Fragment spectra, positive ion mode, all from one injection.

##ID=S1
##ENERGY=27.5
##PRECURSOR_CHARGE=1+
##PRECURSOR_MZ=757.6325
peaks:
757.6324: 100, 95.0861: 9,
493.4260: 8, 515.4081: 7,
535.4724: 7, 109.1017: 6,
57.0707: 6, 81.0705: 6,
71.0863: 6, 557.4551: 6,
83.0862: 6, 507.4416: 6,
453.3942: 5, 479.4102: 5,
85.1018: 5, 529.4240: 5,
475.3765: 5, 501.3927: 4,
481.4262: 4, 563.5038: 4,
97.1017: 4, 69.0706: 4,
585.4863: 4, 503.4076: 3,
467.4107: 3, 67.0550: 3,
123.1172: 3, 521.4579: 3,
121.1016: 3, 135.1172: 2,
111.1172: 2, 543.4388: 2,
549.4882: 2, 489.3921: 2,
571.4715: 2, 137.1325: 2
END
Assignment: Likely formula C46H86O6 ([M+Na]+, ion C46H86NaO6+). Class: Glycerolipids. Estimated probability 0.76. Retention 17.9 min.
Peaks:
757.6324 = C46H86NaO6+ precursor
585.4863 = C36H66NaO4+
571.4715 = C35H64NaO4+
563.5038 = C34H68NaO4+
557.4551 = C34H62NaO4+
549.4882 = C33H66NaO4+
535.4724 = C32H64NaO4+
529.4240 = C32H58NaO4+
515.4081 = C31H56NaO4+
501.3927 = C30H54NaO4+
489.3921 = C29H54NaO4+
475.3765 = C28H52NaO4+
453.3942 = C26H54NaO4+
111.1172 = C8H15+
109.1017 = C8H13+
97.1017 = C7H13+
95.0861 = C7H11+
85.1018 = C6H13+
83.0862 = C6H11+
81.0705 = C6H9+
71.0863 = C5H11+
69.0706 = C5H9+
67.0550 = C5H7+
57.0707 = C4H9+

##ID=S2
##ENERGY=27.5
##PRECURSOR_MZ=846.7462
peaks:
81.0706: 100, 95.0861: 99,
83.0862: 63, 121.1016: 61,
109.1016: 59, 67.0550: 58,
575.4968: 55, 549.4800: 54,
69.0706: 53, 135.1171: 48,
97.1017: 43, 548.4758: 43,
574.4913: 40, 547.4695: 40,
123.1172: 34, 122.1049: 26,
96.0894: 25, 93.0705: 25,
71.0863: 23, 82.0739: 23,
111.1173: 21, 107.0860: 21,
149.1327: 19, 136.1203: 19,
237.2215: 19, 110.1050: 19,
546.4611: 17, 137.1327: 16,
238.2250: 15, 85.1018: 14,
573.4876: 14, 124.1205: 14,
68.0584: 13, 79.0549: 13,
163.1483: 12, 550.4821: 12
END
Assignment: Low-mass fragments fit 111.1173 C8H15+, 109.1016 C8H13+, 107.0860 C8H11+, 97.1017 C7H13+, 95.0861 C7H11+, 93.0705 C7H9+, 85.1018 C6H13+, 83.0862 C6H11+, 81.0706 C6H9+, 79.0549 C6H7+, 71.0863 C5H11+, 69.0706 C5H9+, 67.0550 C5H7+. Retention 17.9 min.

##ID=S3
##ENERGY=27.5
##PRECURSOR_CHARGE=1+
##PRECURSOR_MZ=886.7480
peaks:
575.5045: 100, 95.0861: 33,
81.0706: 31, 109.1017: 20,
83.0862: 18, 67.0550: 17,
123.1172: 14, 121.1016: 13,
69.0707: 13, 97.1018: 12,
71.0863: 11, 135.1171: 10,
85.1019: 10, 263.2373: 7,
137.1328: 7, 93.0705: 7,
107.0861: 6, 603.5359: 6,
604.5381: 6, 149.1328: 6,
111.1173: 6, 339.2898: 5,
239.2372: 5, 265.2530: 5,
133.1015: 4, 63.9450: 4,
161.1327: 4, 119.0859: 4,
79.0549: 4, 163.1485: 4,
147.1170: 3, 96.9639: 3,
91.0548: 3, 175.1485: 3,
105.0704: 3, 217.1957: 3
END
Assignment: Likely formula C55H96O7 ([M+NH4]+, ion C55H100NO7+). Estimated probability 0.96. Retention 17.9 min.
Peaks:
603.5359 = C39H71O4+
575.5045 = C37H67O4+
339.2898 = C21H39O3+
265.2530 = C18H33O+
263.2373 = C18H31O+
239.2372 = C16H31O+
161.1327 = C12H17+
133.1015 = C10H13+
119.0859 = C9H11+
111.1173 = C8H15+
109.1017 = C8H13+
107.0861 = C8H11+
97.1018 = C7H13+
95.0861 = C7H11+
93.0705 = C7H9+
85.1019 = C6H13+
83.0862 = C6H11+
81.0706 = C6H9+
71.0863 = C5H11+
69.0707 = C5H9+
67.0550 = C5H7+

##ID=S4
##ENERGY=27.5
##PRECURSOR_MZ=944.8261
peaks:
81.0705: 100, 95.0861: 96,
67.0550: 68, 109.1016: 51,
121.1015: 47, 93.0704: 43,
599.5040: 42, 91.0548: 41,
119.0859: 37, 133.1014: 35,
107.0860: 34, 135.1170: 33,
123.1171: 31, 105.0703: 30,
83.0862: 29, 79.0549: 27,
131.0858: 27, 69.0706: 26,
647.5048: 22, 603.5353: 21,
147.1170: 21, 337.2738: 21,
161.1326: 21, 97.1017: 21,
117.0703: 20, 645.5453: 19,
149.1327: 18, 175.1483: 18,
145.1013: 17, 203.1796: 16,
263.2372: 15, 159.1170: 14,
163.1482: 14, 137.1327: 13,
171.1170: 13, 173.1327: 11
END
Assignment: Low-mass fragments fit 173.1327 C13H17+, 159.1170 C12H15+, 147.1170 C11H15+, 145.1013 C11H13+, 133.1014 C10H13+, 131.0858 C10H11+, 119.0859 C9H11+, 117.0703 C9H9+, 109.1016 C8H13+, 107.0860 C8H11+, 105.0703 C8H9+, 97.1017 C7H13+, 95.0861 C7H11+, 93.0704 C7H9+, 91.0548 C7H7+, 83.0862 C6H11+, 81.0705 C6H9+, 79.0549 C6H7+, 69.0706 C5H9+, 67.0550 C5H7+. Commonly read as 91.0548 (benzyl or tropylium), though other structures fit. The spectrum may be mixed. Retention 17.9 min.

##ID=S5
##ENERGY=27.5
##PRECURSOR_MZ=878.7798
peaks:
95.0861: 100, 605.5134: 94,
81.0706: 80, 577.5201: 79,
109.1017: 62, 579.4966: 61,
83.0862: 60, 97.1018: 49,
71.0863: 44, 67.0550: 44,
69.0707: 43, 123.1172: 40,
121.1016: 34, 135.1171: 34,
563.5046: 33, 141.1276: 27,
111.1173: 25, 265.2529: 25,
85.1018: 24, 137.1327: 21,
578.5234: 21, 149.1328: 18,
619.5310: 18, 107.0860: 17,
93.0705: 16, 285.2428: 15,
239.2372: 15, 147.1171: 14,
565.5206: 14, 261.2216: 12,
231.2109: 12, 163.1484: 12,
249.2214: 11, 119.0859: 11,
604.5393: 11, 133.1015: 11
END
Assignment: Ion formula probably C54H104NO7+. Retention 17.8 min.
Peaks:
619.5310 = C39H71O5+
577.5201 = C37H69O4+
565.5206 = C36H69O4+
563.5046 = C36H67O4+
285.2428 = C17H33O3+
265.2529 = C18H33O+
261.2216 = C18H29O+
239.2372 = C16H31O+
231.2109 = C17H27+
163.1484 = C12H19+
147.1171 = C11H15+
141.1276 = C9H17O+
133.1015 = C10H13+
119.0859 = C9H11+
111.1173 = C8H15+
109.1017 = C8H13+
107.0860 = C8H11+
97.1018 = C7H13+
95.0861 = C7H11+
93.0705 = C7H9+
85.1018 = C6H13+
83.0862 = C6H11+
81.0706 = C6H9+
71.0863 = C5H11+
69.0707 = C5H9+
67.0550 = C5H7+

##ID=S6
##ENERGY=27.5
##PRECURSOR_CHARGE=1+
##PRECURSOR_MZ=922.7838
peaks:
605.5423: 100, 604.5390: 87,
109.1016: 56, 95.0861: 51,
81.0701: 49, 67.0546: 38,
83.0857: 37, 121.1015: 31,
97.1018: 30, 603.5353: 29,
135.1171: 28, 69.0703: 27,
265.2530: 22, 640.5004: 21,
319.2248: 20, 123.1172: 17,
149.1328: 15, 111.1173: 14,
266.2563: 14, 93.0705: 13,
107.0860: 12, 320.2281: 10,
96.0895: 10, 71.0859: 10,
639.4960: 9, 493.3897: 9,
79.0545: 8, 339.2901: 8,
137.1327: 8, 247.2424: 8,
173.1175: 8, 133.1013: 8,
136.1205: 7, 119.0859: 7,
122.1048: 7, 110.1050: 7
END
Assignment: Low-mass fragments fit 133.1013 C10H13+, 119.0859 C9H11+, 111.1173 C8H15+, 109.1016 C8H13+, 107.0860 C8H11+, 97.1018 C7H13+, 95.0861 C7H11+, 93.0705 C7H9+, 83.0857 C6H11+, 81.0701 C6H9+, 79.0545 C6H7+, 71.0859 C5H11+, 69.0703 C5H9+, 67.0546 C5H7+. Retention 17.9 min.

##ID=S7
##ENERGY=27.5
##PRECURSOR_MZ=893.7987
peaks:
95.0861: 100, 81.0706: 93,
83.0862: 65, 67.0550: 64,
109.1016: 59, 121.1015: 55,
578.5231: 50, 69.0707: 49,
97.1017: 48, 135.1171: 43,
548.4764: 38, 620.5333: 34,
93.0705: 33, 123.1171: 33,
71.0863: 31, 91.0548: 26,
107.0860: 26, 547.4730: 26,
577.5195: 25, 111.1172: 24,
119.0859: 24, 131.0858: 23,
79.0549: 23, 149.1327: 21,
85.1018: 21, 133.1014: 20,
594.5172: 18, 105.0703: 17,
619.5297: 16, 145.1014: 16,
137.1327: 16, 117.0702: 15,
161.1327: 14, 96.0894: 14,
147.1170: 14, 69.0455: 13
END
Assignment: Ion formula probably C55H106NO7+. The spectrum may be mixed. Retention 17.8 min.

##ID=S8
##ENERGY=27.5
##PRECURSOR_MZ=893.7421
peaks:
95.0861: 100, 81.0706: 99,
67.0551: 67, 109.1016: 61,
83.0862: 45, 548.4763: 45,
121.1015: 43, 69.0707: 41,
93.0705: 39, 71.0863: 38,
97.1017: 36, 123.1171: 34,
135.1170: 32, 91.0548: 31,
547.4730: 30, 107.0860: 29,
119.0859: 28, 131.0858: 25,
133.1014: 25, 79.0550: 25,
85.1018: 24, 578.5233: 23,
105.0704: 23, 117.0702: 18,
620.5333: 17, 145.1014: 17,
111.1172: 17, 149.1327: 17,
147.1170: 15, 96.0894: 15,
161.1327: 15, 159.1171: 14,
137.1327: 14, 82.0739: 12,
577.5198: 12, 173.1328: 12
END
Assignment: Ion formula probably C57H98NO6+. Retention 17.8 min.

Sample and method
Source: Homo sapiens
MS platform: Thermo Q Exactive Orbitrap
Material: adipose tissue
Clinical group: healthy
Extract: hexane phase (neutral lipids)
Sample: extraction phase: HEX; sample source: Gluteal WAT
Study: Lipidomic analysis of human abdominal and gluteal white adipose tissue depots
